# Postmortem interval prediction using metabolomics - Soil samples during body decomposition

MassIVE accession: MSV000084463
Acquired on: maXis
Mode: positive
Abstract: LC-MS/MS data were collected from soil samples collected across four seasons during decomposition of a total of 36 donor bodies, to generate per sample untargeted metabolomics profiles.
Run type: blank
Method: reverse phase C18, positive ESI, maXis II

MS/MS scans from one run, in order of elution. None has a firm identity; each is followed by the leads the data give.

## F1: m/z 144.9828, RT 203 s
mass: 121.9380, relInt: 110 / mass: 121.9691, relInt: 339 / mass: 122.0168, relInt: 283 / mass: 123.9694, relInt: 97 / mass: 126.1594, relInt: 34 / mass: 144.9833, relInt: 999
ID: Best ion formula, uncertain: C5H2N2NaS+. This scan alone may not settle the call.

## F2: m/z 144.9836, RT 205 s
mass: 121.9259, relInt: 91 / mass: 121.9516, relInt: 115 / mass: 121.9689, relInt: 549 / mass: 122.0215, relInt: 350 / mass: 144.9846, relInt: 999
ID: Composition C5H2N2NaS+; not identified further. This scan alone may not settle the call. Much of the strong signal is not assigned to this ion.

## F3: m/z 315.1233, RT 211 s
mass: 105.0349, relInt: 119, annotation: C7H5O+ benzoyl / mass: 149.0150, relInt: 45 / mass: 149.0603, relInt: 999, annotation: C9H9O2+ (piece *CCOC(=O)c1ccccc1) / mass: 150.0643, relInt: 140
ID: [M+H]+ of C18H18O5, probably Diethylene glycol dibenzoate, O=C(OCCOCCOC(=O)c1ccccc1)c1ccccc1.
Structure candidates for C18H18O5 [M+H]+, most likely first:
- Diethylene glycol dibenzoate, O=C(OCCOCCOC(=O)c1ccccc1)c1ccccc1: 89%
- none of these: 11%
